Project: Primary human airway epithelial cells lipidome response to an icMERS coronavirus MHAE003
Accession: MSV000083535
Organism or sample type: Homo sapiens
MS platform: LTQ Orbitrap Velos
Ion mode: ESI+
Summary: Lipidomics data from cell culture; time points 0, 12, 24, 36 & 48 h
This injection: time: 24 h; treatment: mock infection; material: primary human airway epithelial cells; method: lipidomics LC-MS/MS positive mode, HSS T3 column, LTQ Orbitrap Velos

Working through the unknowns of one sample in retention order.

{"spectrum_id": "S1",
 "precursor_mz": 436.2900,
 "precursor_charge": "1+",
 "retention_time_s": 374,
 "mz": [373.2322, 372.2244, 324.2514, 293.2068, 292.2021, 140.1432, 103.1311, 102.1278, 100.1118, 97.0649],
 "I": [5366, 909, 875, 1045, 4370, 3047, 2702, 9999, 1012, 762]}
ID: Small ions: 140.1432 C9H18N+, 102.1278 C6H16N+, 100.1118 C6H14N+.

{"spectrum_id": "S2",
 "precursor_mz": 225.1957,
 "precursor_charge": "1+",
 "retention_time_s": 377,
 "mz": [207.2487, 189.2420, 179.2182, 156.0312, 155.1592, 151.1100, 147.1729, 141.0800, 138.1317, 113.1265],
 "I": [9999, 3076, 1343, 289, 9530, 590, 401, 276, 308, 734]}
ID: Ion formula C13H25N2O+; adduct and structure open. A better scan would help confirm this. Some main peaks are unassigned, so the spectrum may be mixed.

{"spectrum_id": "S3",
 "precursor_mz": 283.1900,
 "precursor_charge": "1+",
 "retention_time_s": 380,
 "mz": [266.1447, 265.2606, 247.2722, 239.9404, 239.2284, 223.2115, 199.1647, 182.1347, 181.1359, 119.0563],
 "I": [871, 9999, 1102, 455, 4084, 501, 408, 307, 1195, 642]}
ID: Best ion formula, uncertain: C16H27O4+. A better scan would help confirm this. Some main peaks are unassigned, so the spectrum may be mixed.

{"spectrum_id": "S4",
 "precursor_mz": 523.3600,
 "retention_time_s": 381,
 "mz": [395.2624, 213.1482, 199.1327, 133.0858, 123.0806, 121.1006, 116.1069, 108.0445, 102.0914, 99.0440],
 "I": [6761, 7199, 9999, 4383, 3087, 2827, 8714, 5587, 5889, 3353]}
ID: Small ions: 121.1006 C9H13+.

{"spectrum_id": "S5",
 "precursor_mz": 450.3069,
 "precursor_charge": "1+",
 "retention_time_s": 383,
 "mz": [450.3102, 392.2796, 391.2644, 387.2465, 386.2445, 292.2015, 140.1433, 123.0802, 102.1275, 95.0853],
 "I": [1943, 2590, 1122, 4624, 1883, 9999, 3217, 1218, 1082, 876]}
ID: Small ions: 140.1433 C9H18N+, 102.1275 C6H16N+, 95.0853 C7H11+.

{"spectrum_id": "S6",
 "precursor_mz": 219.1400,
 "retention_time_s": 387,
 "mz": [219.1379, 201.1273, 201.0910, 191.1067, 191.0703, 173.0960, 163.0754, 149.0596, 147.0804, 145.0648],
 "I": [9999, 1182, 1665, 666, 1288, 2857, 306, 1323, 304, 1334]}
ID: Fragment formulas: 173.0960 C12H13O+, 145.0648 C10H9O+. Likely formula C14H18O2 ([M+H]+, ion C14H19O2+). Confidence 0.82.

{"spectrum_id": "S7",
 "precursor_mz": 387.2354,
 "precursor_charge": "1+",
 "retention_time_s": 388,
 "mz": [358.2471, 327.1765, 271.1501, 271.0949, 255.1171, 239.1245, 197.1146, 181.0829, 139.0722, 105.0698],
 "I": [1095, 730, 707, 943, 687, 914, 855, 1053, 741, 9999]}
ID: Small ions: 105.0698 C8H9+.

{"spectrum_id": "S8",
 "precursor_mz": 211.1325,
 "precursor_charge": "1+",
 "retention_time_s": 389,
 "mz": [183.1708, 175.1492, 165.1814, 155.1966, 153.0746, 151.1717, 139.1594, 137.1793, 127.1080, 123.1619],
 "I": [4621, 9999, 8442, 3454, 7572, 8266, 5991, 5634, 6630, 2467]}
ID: Ion formula C12H19O3+; adduct and structure open. A better scan would help confirm this. Some main peaks are unassigned, so the spectrum may be mixed.

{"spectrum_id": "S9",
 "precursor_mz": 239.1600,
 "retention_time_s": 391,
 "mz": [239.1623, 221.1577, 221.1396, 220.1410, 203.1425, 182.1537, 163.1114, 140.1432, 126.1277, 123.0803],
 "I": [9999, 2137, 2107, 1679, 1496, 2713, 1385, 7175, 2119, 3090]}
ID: No annotation.

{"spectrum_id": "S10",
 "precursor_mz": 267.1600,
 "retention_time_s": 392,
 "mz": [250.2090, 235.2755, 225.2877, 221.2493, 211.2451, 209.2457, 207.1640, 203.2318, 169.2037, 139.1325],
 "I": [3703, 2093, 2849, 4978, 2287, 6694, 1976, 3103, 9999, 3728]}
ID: Ion formula C15H23O4+; adduct and structure open. A better scan would help confirm this. Some main peaks are unassigned, so the spectrum may be mixed.

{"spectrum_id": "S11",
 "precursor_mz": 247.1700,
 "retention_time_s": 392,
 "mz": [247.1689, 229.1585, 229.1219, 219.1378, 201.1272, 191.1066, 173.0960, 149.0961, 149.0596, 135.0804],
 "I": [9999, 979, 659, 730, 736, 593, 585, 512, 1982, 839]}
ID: Fragment formulas: 229.1585 C16H21O+, 201.1272 C14H17O+, 149.0596 C9H9O2+, 135.0804 C9H11O+. Likely formula C16H22O2 ([M+H]+, ion C16H23O2+). Confidence 0.76.

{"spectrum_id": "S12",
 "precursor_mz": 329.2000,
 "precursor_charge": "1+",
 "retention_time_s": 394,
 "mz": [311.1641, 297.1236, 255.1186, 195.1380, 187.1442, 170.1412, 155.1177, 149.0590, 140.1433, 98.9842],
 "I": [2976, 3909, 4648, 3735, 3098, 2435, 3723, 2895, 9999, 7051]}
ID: Small ions: 140.1433 C9H18N+.

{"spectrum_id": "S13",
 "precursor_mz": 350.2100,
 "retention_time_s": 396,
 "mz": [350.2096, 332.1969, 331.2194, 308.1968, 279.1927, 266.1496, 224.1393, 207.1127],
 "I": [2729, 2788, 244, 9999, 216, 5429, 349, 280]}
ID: Likely formula C18H27N3O4 ([M+H]+, ion C18H28N3O4+). Confidence 0.74.

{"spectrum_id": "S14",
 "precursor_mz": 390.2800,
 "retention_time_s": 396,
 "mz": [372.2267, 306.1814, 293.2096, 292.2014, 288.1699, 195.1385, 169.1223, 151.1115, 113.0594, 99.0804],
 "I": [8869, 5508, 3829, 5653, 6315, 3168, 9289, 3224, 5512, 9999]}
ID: Unknown.

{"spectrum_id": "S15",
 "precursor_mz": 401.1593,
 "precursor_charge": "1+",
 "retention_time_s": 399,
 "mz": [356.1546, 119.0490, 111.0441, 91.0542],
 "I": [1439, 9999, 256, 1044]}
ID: Likely formula C22H24O7 ([M+H]+, ion C22H25O7+). Likely class: Benzene and substituted derivatives. Confidence 0.80.
Structure candidates for C22H24O7 [M+H]+, most likely first: Cc1ccc(C(=O)OCC2OC(O)C(C)(O)C2OC(=O)c2ccc(C)cc2)cc1 (0.48) | COC(=O)CC(OC(=O)c1ccccc1C)C(O)COC(=O)c1ccccc1C (0.05) | other (0.47)

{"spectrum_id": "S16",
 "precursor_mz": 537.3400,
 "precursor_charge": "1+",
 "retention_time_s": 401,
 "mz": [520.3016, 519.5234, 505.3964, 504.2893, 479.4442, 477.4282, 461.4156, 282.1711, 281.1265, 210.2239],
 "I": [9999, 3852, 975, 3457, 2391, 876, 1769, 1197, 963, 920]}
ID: Likely siloxane background ion. A better scan would help confirm this. Confidence 0.93.

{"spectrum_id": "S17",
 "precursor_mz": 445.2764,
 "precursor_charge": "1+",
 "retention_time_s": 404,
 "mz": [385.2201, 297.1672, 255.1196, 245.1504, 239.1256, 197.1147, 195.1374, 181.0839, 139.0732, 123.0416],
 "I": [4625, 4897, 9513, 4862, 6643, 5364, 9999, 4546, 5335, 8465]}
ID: No annotation.

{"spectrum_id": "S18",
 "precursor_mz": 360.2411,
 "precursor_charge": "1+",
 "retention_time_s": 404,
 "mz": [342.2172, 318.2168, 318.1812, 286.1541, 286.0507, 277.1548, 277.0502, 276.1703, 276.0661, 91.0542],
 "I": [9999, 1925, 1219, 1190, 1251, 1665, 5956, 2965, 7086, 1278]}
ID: Small ions: 91.0542 C7H7+.

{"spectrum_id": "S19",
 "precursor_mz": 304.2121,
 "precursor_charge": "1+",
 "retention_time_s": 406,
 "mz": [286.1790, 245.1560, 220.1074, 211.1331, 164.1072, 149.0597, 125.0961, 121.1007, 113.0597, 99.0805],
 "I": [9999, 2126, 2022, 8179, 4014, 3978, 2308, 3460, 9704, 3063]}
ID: Tentative formulas, best first: C15H30NO5+ 0.48.

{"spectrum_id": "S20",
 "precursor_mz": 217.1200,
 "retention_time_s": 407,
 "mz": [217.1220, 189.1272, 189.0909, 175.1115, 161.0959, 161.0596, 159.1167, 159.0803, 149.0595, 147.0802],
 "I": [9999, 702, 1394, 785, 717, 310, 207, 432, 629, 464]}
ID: Likely formula C14H16O2 ([M+H]+, ion C14H17O2+). Confidence 0.76.

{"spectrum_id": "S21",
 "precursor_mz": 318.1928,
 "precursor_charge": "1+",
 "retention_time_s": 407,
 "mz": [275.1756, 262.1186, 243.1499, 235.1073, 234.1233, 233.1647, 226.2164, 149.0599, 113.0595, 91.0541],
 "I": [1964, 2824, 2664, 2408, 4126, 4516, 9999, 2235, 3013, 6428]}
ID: Small ions: 91.0541 C7H7+.

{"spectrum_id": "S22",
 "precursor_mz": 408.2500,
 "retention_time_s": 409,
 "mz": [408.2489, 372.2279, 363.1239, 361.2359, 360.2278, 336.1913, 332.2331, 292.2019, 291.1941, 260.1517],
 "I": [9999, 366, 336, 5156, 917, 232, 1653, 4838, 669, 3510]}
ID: Tentative formulas, best first: C21H34N3O5+ 0.12.

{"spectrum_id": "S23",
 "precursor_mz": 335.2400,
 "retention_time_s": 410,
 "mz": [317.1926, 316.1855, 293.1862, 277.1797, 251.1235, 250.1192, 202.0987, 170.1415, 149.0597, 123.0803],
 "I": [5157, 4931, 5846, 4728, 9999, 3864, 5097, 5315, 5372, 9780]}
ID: No annotation.

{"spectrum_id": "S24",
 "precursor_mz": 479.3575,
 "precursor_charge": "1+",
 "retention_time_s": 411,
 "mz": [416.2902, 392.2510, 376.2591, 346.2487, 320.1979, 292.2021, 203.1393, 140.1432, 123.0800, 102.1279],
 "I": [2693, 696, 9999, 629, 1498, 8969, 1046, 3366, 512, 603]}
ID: Small ions: 140.1432 C9H18N+, 102.1279 C6H16N+.

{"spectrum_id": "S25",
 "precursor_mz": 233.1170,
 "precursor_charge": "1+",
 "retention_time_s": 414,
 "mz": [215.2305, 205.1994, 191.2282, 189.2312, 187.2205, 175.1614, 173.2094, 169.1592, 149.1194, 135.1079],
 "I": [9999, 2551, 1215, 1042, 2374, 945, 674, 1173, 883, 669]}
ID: Ion formula C14H17O3+; adduct and structure open. A better scan would help confirm this. Some main peaks are unassigned, so the spectrum may be mixed.

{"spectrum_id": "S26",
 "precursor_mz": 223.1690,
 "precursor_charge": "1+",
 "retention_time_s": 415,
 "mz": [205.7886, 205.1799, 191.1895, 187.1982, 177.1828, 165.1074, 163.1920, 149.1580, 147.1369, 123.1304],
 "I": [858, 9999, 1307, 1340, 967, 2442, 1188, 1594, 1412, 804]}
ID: Ion formula C14H23O2+; adduct and structure open. A better scan would help confirm this. Some main peaks are unassigned, so the spectrum may be mixed.

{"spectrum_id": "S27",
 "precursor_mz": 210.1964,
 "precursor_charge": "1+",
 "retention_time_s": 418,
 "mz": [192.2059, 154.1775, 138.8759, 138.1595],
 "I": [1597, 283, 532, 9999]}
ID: Ion formula C12H24N3+; adduct and structure open. A better scan would help confirm this. Some main peaks are unassigned, so the spectrum may be mixed.

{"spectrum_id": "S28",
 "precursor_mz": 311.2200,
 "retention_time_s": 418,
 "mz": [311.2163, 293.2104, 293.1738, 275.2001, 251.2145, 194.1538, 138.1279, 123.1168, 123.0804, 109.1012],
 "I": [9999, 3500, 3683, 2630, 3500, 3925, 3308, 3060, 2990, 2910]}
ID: Best ion formula, uncertain: C18H31O4+. Confidence 0.59.

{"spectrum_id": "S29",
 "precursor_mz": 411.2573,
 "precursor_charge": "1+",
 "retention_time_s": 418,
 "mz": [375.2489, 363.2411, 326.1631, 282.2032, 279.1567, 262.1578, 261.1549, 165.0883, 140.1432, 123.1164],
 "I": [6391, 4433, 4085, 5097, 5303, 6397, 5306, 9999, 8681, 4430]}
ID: Small ions: 140.1432 C9H18N+, 123.1164 C9H15+.

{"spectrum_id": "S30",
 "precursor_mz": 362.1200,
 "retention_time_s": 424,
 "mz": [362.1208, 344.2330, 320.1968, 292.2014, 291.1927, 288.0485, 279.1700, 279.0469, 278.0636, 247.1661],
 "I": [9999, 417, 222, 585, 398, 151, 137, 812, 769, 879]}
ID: Tentative formulas, best first: C14H24N3O4S2+ 0.23.
